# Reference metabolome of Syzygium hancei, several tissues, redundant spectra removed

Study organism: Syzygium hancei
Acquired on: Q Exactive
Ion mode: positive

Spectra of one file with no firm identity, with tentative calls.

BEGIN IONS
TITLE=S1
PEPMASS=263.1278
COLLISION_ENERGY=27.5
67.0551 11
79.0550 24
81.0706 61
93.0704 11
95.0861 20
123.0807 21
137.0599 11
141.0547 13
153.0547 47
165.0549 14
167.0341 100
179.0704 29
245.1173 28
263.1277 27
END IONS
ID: C15H19O4+; most likely C15H18O4 as [M+H]+. No structure assigned.
Annotated peaks: 67.0551 C5H7+ | 79.0550 C6H7+ | 81.0706 C6H9+ | 93.0704 C7H9+ | 95.0861 C7H11+ | 123.0807 C8H11O+ | 137.0599 C8H9O2+ | 141.0547 C7H9O3+ | 153.0547 C8H9O3+ | 165.0549 C9H9O3+ (C6H10O lost) | 167.0341 C8H7O4+ (C7H12 lost) | 179.0704 C10H11O3+ (C5H8O lost) | 245.1173 C15H17O3+ (H2O lost) | 263.1277 C15H19O4+ (precursor)
Candidates for C15H18O4 [M+H]+, with the chance of each: C=CC=CCCCC(=O)c1c(O)cc(OC)cc1O (in silico): 0.13 | C=CC=CCCCC(=O)c1c(O)cc(O)cc1OC (in silico): 0.03 | not listed: 0.84

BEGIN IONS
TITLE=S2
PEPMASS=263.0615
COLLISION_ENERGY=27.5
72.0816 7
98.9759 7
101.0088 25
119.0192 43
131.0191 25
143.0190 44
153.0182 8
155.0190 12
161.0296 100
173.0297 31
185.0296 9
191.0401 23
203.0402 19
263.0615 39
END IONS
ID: Mass differences fit C2H4O2 to 203.0402, C5H8O4 to 131.0191, C6H10O5 to 101.0088.

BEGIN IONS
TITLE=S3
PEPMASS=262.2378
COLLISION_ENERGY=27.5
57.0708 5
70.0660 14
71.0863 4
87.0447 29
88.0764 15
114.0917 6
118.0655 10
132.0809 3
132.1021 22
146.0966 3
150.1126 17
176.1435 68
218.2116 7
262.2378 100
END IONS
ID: The ion is C14H32NO3+. Class: Organonitrogen compounds.
Annotated peaks: 57.0708 C4H9+ | 70.0660 C4H8N+ | 71.0863 C5H11+ | 87.0447 C4H7O2+ | 88.0764 C4H10NO+ | 114.0917 C6H12NO+ | 132.1021 C6H14NO2+ | 150.1126 C6H16NO3+ | 218.2116 C12H28NO2+ (C2H4O lost) | 262.2378 C14H32NO3+ (precursor)

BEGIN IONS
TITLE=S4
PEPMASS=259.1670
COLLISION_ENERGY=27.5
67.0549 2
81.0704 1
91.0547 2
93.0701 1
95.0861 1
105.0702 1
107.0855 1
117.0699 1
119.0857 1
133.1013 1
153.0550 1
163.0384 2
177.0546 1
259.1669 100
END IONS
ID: Best ion formula, uncertain: C15H24NaO2+.
Annotated peaks: 67.0549 C5H7+ | 81.0704 C6H9+ | 91.0547 C7H7+ | 93.0701 C7H9+ | 95.0861 C7H11+ | 105.0702 C8H9+ | 107.0855 C8H11+ | 117.0699 C9H9+ | 119.0857 C9H11+ | 133.1013 C10H13+ | 259.1669 C15H24NaO2+ (precursor)
Candidates for C15H24O2 [M+Na]+, with the chance of each: 2,6-di-tert-butyl-4-methoxyphenol, COc1cc(C(C)(C)C)c(O)c(C(C)(C)C)c1: 0.07 | 7,12-dihydroxysterpurene, CC1(C)CC2=C(CO)C3CCC3(C)C(O)C2C1: 0.03 | not listed: 0.90

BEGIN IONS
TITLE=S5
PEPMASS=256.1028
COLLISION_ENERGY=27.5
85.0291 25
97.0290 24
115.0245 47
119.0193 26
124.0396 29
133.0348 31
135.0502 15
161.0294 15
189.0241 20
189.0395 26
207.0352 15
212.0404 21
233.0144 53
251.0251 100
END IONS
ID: No annotation.

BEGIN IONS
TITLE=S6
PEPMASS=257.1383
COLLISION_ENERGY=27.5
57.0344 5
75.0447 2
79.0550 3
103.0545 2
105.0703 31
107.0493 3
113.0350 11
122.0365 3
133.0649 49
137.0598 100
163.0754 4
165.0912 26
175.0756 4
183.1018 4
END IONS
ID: [M+H]+ of C13H20O5; best candidate, uncertain: 2-[4-(3-Hydroxypropyl)-2-methoxyphenoxy]-1,3-propanediol, COc1cc(CCCO)ccc1OC(CO)CO.
Annotated peaks: 57.0344 C3H5O+ | 105.0703 C8H9+ | 133.0649 C9H9O+ | 137.0598 C8H9O2+ | 163.0754 C10H11O2+ (C3H10O3 lost) | 165.0912 C10H13O2+ (C3H8O3 lost) | 183.1018 C10H15O3+ (C3H6O2 lost)
Candidates for C13H20O5 [M+H]+, with the chance of each: 2-[4-(3-Hydroxypropyl)-2-methoxyphenoxy]-1,3-propanediol, COc1cc(CCCO)ccc1OC(CO)CO: 0.64 | not listed: 0.36

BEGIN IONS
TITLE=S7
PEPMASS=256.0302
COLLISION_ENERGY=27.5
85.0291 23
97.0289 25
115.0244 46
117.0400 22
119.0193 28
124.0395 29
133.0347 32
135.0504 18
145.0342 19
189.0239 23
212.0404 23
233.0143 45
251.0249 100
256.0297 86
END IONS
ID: Mass differences fit CO2 to 212.0404.

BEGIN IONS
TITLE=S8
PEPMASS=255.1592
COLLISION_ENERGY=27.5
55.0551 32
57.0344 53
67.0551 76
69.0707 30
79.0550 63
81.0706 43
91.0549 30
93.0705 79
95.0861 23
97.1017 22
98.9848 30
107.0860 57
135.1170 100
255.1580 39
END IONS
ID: C14H23O4+; most likely C14H22O4 as [M+H]+. No structure assigned.
Annotated peaks: 55.0551 C4H7+ | 57.0344 C3H5O+ | 67.0551 C5H7+ | 69.0707 C5H9+ | 79.0550 C6H7+ | 81.0706 C6H9+ | 91.0549 C7H7+ | 93.0705 C7H9+ | 95.0861 C7H11+ | 97.1017 C7H13+ | 107.0860 C8H11+ | 135.1170 C10H15+ | 255.1580 C14H23O4+ (precursor)

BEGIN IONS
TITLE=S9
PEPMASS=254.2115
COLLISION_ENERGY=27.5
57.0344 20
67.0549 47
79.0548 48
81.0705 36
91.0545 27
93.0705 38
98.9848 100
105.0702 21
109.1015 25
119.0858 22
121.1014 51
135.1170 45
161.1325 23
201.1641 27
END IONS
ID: Best ion formula, uncertain: C15H28NO2+.
Annotated peaks: 57.0344 C3H5O+ | 67.0549 C5H7+ | 79.0548 C6H7+ | 81.0705 C6H9+ | 91.0545 C7H7+ | 93.0705 C7H9+ | 105.0702 C8H9+ | 109.1015 C8H13+ | 119.0858 C9H11+ | 121.1014 C9H13+ | 135.1170 C10H15+ | 161.1325 C12H17+ (C3H11NO2 lost) | 201.1641 C15H21+ (2 H2O + NH3 lost)

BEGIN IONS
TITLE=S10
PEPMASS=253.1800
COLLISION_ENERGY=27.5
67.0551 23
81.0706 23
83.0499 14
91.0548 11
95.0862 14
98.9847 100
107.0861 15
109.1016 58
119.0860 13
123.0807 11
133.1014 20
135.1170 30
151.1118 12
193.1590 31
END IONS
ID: The ion is C15H25O3+.
Annotated peaks: 67.0551 C5H7+ | 81.0706 C6H9+ | 83.0499 C5H7O+ | 91.0548 C7H7+ | 95.0862 C7H11+ | 107.0861 C8H11+ | 109.1016 C8H13+ | 119.0860 C9H11+ | 123.0807 C8H11O+ | 133.1014 C10H13+ | 135.1170 C10H15+ | 151.1118 C10H15O+ | 193.1590 C13H21O+ (C2H4O2 lost)

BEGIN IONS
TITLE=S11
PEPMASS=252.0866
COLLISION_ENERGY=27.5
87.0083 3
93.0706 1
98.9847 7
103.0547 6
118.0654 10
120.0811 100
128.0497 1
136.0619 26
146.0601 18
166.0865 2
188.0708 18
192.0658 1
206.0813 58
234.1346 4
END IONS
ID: [M+H]+ of C12H13NO5, probably n-carboxyacetyl-d-phenylalanine, O=C(O)CC(=O)NC(Cc1ccccc1)C(=O)O. Class: Carboxylic acids and derivatives.
Annotated peaks: 103.0547 C8H7+ | 118.0654 C8H8N+ | 120.0811 C8H10N+ phenylalanine immonium | 146.0601 C9H8NO+ | 188.0708 C11H10NO2+ (CH2O2 + H2O lost) | 206.0813 C11H12NO3+ (CH2O2 lost)
Candidates for C12H13NO5 [M+H]+, with the chance of each: n-carboxyacetyl-d-phenylalanine, O=C(O)CC(=O)NC(Cc1ccccc1)C(=O)O: 0.74 | not listed: 0.26

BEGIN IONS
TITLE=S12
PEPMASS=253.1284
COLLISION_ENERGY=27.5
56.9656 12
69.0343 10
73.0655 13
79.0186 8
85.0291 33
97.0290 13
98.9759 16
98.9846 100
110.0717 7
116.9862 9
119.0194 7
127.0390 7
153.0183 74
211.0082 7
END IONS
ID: C10H21O7+; most likely C10H20O7 as [M+H]+. No structure assigned. Some main peaks are unassigned, so the spectrum may be mixed.

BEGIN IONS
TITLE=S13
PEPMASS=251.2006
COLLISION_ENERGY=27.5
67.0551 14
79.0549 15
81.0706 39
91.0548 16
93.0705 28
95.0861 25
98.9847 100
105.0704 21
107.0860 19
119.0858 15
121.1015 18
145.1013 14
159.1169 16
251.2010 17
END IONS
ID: The ion is C16H27O2+.
Annotated peaks: 67.0551 C5H7+ | 79.0549 C6H7+ | 81.0706 C6H9+ | 91.0548 C7H7+ | 93.0705 C7H9+ | 95.0861 C7H11+ | 105.0704 C8H9+ | 107.0860 C8H11+ | 119.0858 C9H11+ | 121.1015 C9H13+ | 251.2010 C16H27O2+ (precursor)

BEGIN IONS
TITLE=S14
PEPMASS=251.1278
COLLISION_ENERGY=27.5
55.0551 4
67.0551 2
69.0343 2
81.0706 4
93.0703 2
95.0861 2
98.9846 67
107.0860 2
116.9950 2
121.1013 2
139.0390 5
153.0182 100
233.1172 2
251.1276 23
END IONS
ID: C14H19O4+; most likely C14H18O4 as [M+H]+. No structure assigned.
Annotated peaks: 139.0390 C7H7O3+ | 153.0182 C7H5O4+ (C7H14 lost) | 251.1276 C14H19O4+ (precursor)
Candidates for C14H18O4 [M+H]+, with the chance of each: CCCCCC1CC(=O)c2c(O)cc(O)cc2O1 (in silico): 0.13 | CCCC(C)C1CC(=O)c2c(cc(C)oc2=O)O1: 0.04 | not listed: 0.83

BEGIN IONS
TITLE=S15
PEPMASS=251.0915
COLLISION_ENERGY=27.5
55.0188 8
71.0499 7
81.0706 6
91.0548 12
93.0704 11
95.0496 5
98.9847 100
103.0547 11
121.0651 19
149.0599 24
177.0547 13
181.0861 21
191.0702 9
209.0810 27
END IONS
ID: The ion is C13H15O5+.
Annotated peaks: 55.0188 C3H3O+ | 71.0499 C4H7O+ | 81.0706 C6H9+ | 91.0548 C7H7+ | 93.0704 C7H9+ | 95.0496 C6H7O+ | 103.0547 C8H7+ | 121.0651 C8H9O+ | 149.0599 C9H9O2+ | 177.0547 C10H9O3+ (C3H6O2 lost) | 181.0861 C10H13O3+ (C3H2O2 lost) | 191.0702 C11H11O3+ (C2H4O2 lost) | 209.0810 C11H13O4+ (C2H2O lost)
Candidates for C13H14O5 [M+H]+, with the chance of each: 4-acetoxy-3,5-dimethoxy-trans-cinnamaldehyde, COc1cc(C=CC=O)cc(OC)c1OC(C)=O: 0.31 | not listed: 0.69

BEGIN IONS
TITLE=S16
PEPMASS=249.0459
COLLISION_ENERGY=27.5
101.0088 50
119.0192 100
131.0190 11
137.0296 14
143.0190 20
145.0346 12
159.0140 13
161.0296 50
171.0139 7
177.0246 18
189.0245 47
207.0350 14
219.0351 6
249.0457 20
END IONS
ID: Mass differences fit C2H2O to 207.0350, C2H4O2 to 189.0245.

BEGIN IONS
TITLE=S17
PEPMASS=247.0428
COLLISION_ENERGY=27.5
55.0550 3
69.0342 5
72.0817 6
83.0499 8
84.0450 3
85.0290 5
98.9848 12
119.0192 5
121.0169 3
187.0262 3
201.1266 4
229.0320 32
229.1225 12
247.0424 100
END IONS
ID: Mass differences fit H2O to 229.0320. Fragments with one fitting formula: 85.0290 C4H5O2+, 84.0450 C4H6NO+.

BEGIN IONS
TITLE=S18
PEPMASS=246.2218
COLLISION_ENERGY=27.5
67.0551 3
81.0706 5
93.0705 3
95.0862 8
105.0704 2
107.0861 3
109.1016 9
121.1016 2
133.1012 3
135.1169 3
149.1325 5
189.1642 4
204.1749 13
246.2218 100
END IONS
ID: C17H28N+; most likely C17H27N as [M+H]+. No structure assigned.
Annotated peaks: 67.0551 C5H7+ | 81.0706 C6H9+ | 93.0705 C7H9+ | 95.0862 C7H11+ | 105.0704 C8H9+ | 107.0861 C8H11+ | 109.1016 C8H13+ | 121.1016 C9H13+ | 133.1012 C10H13+ | 135.1169 C10H15+ | 149.1325 C11H17+ (C6H11N lost) | 189.1642 C14H21+ (C3H7N lost) | 204.1749 C14H22N+ (C3H6 lost) | 246.2218 C17H28N+ (precursor)

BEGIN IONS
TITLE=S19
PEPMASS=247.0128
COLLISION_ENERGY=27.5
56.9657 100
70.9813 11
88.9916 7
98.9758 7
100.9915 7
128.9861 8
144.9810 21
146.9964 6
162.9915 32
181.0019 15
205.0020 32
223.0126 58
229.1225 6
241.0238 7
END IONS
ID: Reads as calcium adduct ion (CaC7H11O7+).

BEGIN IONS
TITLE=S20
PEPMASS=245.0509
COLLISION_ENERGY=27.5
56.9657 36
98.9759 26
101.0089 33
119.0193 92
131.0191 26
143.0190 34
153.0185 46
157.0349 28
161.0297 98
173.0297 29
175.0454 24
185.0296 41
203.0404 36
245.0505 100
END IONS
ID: Mass differences fit C2H2O to 203.0404, C2H4O2 to 185.0296.

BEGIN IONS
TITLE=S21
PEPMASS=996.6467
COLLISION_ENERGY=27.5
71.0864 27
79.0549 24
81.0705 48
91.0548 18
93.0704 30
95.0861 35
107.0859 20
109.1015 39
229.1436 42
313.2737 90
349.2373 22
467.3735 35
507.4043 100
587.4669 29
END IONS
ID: Fragments with one fitting formula: 109.1015 C8H13+, 107.0859 C8H11+, 95.0861 C7H11+, 93.0704 C7H9+, 91.0548 C7H7+.

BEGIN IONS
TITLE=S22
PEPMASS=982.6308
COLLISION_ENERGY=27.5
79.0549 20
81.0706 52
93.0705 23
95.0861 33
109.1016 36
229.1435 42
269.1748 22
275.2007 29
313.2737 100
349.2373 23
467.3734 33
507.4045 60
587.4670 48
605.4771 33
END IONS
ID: Fragments with one fitting formula: 109.1016 C8H13+, 95.0861 C7H11+, 93.0705 C7H9+.

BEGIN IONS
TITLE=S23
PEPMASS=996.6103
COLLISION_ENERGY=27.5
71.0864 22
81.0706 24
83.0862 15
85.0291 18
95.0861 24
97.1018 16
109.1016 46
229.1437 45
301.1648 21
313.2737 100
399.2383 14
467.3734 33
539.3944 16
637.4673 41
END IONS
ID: Best ion formula, uncertain: C49H90NO19+.
Annotated peaks: 71.0864 C5H11+ | 81.0706 C6H9+ | 83.0862 C6H11+ | 85.0291 C4H5O2+ | 95.0861 C7H11+ | 97.1018 C7H13+ | 109.1016 C8H13+ | 229.1437 C12H21O4+ | 301.1648 C15H25O6+ | 313.2737 C19H37O3+ | 399.2383 C21H35O7+ | 467.3734 C28H51O5+ | 637.4673 C37H65O8+

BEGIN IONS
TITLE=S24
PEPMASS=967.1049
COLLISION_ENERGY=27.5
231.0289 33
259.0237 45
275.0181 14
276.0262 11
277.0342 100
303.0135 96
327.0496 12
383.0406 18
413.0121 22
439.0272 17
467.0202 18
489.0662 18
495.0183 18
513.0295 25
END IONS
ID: C42H31O27+; most likely C42H30O27 as [M+H]+. No structure assigned.
Annotated peaks: 231.0289 C12H7O5+ | 259.0237 C13H7O6+ | 276.0262 C13H8O7+• | 277.0342 C13H9O7+ | 327.0496 C17H11O7+ | 383.0406 C19H11O9+ | 489.0662 C22H17O13+ | 513.0295 C23H13O14+

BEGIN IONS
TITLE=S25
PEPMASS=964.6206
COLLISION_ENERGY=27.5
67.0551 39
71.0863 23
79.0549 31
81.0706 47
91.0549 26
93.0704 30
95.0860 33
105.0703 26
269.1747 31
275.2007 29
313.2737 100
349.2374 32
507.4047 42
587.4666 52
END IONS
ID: Fragments with one fitting formula: 105.0703 C8H9+, 95.0860 C7H11+, 93.0704 C7H9+, 91.0549 C7H7+.

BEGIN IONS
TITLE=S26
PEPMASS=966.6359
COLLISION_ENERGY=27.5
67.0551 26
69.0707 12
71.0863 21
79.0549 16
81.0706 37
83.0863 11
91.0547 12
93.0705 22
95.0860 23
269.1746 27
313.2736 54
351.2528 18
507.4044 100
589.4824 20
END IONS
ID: Fragments with one fitting formula: 95.0860 C7H11+, 93.0705 C7H9+, 91.0547 C7H7+.

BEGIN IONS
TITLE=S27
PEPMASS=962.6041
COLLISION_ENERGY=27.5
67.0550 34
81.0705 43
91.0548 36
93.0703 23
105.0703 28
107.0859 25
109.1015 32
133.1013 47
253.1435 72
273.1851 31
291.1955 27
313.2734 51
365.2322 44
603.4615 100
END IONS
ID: Best ion formula, uncertain: C49H88NO17+.
Annotated peaks: 67.0550 C5H7+ | 81.0705 C6H9+ | 91.0548 C7H7+ | 93.0703 C7H9+ | 105.0703 C8H9+ | 107.0859 C8H11+ | 109.1015 C8H13+ | 133.1013 C10H13+ | 253.1435 C14H21O4+ | 273.1851 C18H25O2+ | 291.1955 C18H27O3+ | 313.2734 C19H37O3+ | 365.2322 C21H33O5+ | 603.4615 C37H63O6+

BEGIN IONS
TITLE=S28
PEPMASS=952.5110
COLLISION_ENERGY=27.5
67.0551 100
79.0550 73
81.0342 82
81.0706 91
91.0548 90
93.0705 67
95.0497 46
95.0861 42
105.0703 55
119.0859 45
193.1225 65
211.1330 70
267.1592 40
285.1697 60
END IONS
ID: Fragments with one fitting formula: 119.0859 C9H11+, 105.0703 C8H9+, 95.0861 C7H11+, 95.0497 C6H7O+, 93.0705 C7H9+, 91.0548 C7H7+.

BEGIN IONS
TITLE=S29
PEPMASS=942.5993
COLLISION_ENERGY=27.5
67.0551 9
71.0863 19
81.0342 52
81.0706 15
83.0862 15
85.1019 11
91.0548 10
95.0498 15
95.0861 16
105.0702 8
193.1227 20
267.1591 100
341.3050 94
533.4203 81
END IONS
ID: Fragments with one fitting formula: 105.0702 C8H9+, 95.0861 C7H11+, 95.0498 C6H7O+, 91.0548 C7H7+.
